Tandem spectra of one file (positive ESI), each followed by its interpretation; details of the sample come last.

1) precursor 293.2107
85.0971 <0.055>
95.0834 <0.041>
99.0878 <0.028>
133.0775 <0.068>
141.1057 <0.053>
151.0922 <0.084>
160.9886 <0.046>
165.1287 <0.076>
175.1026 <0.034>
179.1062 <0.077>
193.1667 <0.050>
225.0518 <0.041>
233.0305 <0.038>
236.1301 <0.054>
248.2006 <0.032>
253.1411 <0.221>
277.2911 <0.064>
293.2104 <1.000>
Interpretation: Tentative composition C18H29O3+. A better scan would help confirm this. Retention 5.7 min.

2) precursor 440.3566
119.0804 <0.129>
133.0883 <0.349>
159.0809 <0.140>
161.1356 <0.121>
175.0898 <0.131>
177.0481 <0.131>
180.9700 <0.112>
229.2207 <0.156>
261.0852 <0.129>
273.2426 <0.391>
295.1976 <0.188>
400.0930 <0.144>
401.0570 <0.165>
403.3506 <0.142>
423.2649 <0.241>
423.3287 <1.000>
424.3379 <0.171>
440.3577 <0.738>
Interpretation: Mass differences fit NH3 to 423.3287. Fragments with one fitting formula: 119.0804 C4H11N2O2+. Tentative formulas, best first: C23H46N5O3+ (52% of fragment height). Retention 5.7 min.

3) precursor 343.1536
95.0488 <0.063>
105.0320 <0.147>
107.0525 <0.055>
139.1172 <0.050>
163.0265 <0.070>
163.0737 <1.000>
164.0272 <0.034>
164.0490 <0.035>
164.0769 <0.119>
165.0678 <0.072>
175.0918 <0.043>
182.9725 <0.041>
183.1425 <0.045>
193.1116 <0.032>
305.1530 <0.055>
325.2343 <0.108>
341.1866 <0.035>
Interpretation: Tentatively Di(propylene glycol) dibenzoate, CC(COCC(C)OC(=O)c1ccccc1)OC(=O)c1ccccc1 (C20H22O5, [M+H]+). A better scan would help confirm this. Confidence 0.56. Retention 5.6 min.
Annotated peaks: 95.0488 C6H7O+; 105.0320 C7H5O+; 163.0737 C10H11O2+
Chance of each structure for C20H22O5 [M+H]+: 56% Di(propylene glycol) dibenzoate, CC(COCC(C)OC(=O)c1ccccc1)OC(=O)c1ccccc1; 3% 2-(2-benzoyloxypropoxy)propyl benzoate, CC(COC(=O)c1ccccc1)OCC(C)OC(=O)c1ccccc1; 41% not listed

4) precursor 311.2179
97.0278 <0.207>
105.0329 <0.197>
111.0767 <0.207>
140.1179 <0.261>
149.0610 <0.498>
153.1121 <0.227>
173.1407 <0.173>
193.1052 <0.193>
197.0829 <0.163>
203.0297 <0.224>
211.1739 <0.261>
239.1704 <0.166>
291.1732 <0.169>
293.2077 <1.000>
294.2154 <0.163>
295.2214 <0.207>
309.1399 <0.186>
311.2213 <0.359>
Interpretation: The ion is C18H31O4+. A better scan would help confirm this. Much of the strong signal is not assigned to this ion. Retention 5.5 min.

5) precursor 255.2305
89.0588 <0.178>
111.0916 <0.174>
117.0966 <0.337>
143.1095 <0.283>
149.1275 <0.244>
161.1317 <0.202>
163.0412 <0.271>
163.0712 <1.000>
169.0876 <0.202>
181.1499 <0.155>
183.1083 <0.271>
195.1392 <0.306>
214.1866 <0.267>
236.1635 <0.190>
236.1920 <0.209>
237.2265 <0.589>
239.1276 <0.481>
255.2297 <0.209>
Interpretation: Tentative composition C16H31O2+. A better scan would help confirm this. Much of the strong signal is not assigned to this ion. Retention 5.8 min.

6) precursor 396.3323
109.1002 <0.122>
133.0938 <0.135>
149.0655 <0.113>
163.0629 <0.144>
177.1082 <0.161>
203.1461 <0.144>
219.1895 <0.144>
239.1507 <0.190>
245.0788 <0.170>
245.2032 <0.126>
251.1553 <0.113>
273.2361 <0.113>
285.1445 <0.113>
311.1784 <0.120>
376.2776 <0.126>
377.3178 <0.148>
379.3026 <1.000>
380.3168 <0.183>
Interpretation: Tentative formulas, best first: C26H42N3+ (31% of fragment height). Retention 5.8 min.

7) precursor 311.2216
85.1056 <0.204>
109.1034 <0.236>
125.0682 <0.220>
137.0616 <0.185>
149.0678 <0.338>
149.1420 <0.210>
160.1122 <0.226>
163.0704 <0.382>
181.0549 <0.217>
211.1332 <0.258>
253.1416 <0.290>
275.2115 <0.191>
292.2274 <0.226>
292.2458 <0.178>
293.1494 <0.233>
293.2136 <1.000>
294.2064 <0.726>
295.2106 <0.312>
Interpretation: Tentative composition C18H31O4+. Much of the strong signal is not assigned to this ion. Retention 5.7 min.

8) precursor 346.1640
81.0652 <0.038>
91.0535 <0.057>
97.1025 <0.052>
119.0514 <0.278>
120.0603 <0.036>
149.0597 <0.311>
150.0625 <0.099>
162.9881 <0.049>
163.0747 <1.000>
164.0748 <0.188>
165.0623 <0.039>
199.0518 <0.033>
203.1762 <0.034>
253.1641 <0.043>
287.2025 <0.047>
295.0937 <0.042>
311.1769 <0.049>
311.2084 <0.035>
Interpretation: Tentative composition C19H24NO5+. A better scan would help confirm this. Confidence 0.81. Retention 5.8 min.
Annotated peaks: 91.0535 C7H7+; 97.1025 C7H13+; 149.0597 C9H9O2+; 163.0747 C10H11O2+

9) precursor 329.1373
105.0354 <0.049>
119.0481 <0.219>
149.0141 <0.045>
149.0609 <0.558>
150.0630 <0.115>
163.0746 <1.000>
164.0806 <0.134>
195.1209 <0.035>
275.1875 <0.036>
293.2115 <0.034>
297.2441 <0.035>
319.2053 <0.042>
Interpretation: C19H21O5+; most likely C19H20O5 as [M+H]+. No structure assigned. A better scan would help confirm this. Confidence 0.77. Retention 5.8 min.
Annotated peaks: 119.0481 C8H7O+; 149.0609 C9H9O2+; 163.0746 C10H11O2+

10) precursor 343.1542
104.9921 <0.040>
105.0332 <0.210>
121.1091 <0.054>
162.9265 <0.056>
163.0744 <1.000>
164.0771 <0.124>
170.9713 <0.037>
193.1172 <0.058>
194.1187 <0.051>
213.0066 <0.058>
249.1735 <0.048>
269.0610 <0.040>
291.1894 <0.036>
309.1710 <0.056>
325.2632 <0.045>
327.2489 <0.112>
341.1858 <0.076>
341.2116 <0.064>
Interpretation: Tentatively Di(propylene glycol) dibenzoate, CC(COCC(C)OC(=O)c1ccccc1)OC(=O)c1ccccc1 (C20H22O5, [M+H]+). A better scan would help confirm this. Confidence 0.54. Retention 5.6 min.
Annotated peaks: 105.0332 C7H5O+; 163.0744 C10H11O2+
Chance of each structure for C20H22O5 [M+H]+: 54% Di(propylene glycol) dibenzoate, CC(COCC(C)OC(=O)c1ccccc1)OC(=O)c1ccccc1; 5% 2-(2-benzoyloxypropoxy)propyl benzoate, CC(COC(=O)c1ccccc1)OCC(C)OC(=O)c1ccccc1; 41% not listed

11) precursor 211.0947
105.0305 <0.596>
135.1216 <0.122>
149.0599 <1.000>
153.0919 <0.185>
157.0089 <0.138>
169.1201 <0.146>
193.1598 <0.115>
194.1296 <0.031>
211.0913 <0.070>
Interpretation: Tentatively 2-(2-Hydroxyethoxy)ethyl benzoate, O=C(OCCOCCO)c1ccccc1 (C11H14O4, [M+H]+). Confidence 0.60. Retention 5.6 min.
Annotated peaks: 149.0599 C9H9O2+; 153.0919 C9H13O2+
Chance of each structure for C11H14O4 [M+H]+: 60% 2-(2-Hydroxyethoxy)ethyl benzoate, O=C(OCCOCCO)c1ccccc1; 40% not listed

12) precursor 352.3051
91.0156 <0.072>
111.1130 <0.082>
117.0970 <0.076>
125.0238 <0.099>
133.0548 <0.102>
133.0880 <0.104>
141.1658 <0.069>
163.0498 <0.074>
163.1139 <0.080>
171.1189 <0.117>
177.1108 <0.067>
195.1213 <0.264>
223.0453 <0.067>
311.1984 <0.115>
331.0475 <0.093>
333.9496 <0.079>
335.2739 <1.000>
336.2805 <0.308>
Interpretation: Tentative composition C18H42NO5+. Retention 5.7 min.

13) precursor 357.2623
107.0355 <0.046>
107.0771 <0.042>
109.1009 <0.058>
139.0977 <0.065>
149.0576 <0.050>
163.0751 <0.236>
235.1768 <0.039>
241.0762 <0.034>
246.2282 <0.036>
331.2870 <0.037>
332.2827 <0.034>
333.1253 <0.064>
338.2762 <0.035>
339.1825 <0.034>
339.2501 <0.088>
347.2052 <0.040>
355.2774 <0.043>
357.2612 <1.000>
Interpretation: Tentative composition C20H37O5+. A better scan would help confirm this. Retention 5.7 min.

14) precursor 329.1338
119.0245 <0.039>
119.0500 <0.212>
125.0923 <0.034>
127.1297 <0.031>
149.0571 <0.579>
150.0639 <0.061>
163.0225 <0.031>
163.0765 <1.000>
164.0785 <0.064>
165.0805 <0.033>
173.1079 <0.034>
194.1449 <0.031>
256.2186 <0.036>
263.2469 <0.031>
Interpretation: Tentative composition C19H21O5+. A better scan would help confirm this. Confidence 0.82. Retention 5.7 min.
Annotated peaks: 119.0500 C8H7O+; 163.0765 C10H11O2+

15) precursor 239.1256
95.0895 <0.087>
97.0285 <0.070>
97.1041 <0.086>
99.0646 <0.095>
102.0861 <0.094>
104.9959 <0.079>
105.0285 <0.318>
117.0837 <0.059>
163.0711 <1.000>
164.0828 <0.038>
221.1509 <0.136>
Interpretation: The ion is C13H19O4+. A better scan would help confirm this. Much of the strong signal is not assigned to this ion. Retention 5.8 min.

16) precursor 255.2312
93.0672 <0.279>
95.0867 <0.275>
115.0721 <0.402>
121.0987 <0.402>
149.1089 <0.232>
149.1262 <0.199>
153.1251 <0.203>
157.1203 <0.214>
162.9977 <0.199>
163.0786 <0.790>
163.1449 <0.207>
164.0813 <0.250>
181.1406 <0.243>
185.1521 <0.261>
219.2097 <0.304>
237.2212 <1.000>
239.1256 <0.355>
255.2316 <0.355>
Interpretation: C16H31O2+; most likely C16H30O2 as [M+H]+. No structure assigned. Much of the strong signal is not assigned to this ion. Retention 5.8 min.

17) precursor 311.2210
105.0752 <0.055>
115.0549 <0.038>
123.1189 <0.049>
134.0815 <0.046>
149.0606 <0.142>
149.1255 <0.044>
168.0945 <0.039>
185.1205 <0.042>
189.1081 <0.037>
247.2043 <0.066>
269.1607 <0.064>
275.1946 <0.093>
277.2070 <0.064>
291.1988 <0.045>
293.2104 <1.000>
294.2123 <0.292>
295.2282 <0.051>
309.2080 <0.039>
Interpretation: C18H31O4+; most likely C18H30O4 as [M+H]+. No structure assigned. Confidence 0.81. Retention 5.6 min.
Annotated peaks: 149.0606 C9H9O2+; 247.2043 C17H27O+; 293.2104 C18H29O3+
Chance of each structure for C18H30O4 [M+H]+: 13% Plymuthipyranone B, CCCCCCCCCC1CC(=O)C(=C(O)CCC)C(=O)O1; 4% 5-hydroxy-2-(1-hydroxydodecylidene)cyclohexane-1,3-dione, CCCCCCCCCCCC(O)=C1C(=O)CC(O)CC1=O; 4% 3-(1-hydroxyoctylidene)-6-pentyloxane-2,4-dione, CCCCCCCC(O)=C1C(=O)CC(CCCCC)OC1=O; 79% not listed

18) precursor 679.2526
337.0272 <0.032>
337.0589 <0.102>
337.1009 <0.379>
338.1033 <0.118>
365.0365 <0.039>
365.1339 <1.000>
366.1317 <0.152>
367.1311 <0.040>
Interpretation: Tentative composition C38H40NaO10+. This ion alone may not settle the call. Confidence 0.73. Retention 5.6 min.

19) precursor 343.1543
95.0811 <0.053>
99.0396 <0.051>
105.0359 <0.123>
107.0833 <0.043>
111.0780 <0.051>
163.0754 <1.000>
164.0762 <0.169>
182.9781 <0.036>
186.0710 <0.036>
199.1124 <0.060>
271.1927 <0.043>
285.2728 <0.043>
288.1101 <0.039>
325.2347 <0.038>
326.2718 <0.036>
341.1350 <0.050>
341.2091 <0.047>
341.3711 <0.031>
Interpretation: [M+H]+ of C20H22O5; probably Di(propylene glycol) dibenzoate, CC(COCC(C)OC(=O)c1ccccc1)OC(=O)c1ccccc1 or a near isomer. A better scan would help confirm this. Confidence 0.70. Retention 5.7 min.
Annotated peaks: 163.0754 C10H11O2+; 199.1124 C14H15O+
Chance of each structure for C20H22O5 [M+H]+: 47% Di(propylene glycol) dibenzoate, CC(COCC(C)OC(=O)c1ccccc1)OC(=O)c1ccccc1; 4% 2-(2-benzoyloxypropoxy)propyl benzoate, CC(COC(=O)c1ccccc1)OCC(C)OC(=O)c1ccccc1; 49% not listed

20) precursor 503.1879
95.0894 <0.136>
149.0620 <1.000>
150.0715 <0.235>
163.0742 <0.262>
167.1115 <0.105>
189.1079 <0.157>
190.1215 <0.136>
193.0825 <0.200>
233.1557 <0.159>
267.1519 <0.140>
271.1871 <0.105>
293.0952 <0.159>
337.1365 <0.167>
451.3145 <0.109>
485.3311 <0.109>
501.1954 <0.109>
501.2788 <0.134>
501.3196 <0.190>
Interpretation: The ion is C26H31O10+. A better scan would help confirm this. Much of the strong signal is not assigned to this ion. Retention 5.6 min.

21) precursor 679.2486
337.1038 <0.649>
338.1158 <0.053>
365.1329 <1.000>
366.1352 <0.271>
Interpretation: C38H40NaO10+; most likely C19H20O5 as [2M+Na]+. No structure assigned. This ion alone may not settle the call. Confidence 0.73. Retention 5.6 min.

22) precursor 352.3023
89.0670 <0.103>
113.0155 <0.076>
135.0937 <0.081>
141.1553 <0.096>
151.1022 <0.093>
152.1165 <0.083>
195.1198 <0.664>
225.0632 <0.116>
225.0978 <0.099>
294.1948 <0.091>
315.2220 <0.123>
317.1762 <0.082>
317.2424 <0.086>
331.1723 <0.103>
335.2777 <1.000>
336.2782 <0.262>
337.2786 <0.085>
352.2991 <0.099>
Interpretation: Mass differences fit NH3 to 335.2777. Retention 5.7 min.

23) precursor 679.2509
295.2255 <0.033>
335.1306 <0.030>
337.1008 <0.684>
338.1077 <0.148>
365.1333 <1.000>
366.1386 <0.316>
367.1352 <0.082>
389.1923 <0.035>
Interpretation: C38H40NaO10+; most likely C19H20O5 as [2M+Na]+. No structure assigned. This ion alone may not settle the call. Confidence 0.90. Retention 5.7 min.

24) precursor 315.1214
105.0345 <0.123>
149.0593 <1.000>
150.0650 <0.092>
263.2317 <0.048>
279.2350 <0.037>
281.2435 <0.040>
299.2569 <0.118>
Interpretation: Likely Diethylene glycol dibenzoate, O=C(OCCOCCOC(=O)c1ccccc1)c1ccccc1 (C18H18O5, [M+H]+). A better scan would help confirm this. Confidence 0.81. Retention 5.6 min.
Annotated peaks: 105.0345 C7H5O+ benzoyl; 149.0593 C9H9O2+ (*CCOC(=O)c1ccccc1)
Chance of each structure for C18H18O5 [M+H]+: 81% Diethylene glycol dibenzoate, O=C(OCCOCCOC(=O)c1ccccc1)c1ccccc1; 19% not listed

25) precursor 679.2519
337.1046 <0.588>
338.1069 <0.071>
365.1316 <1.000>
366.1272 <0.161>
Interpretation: C38H40NaO10+; most likely C19H20O5 as [2M+Na]+. No structure assigned. This ion alone may not settle the call. Confidence 0.90. Retention 5.7 min.

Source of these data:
Species: Homo sapiens
Instrument: maXis
Preparation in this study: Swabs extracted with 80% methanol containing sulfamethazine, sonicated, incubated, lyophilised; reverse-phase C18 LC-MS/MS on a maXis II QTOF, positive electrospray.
Sample metadata: clinical group: deceased; method: reverse phase C18, positive ESI, maXis II; extract: 80% methanol; material: skin swab; treatment: decomposition of donor body outdoors
Study: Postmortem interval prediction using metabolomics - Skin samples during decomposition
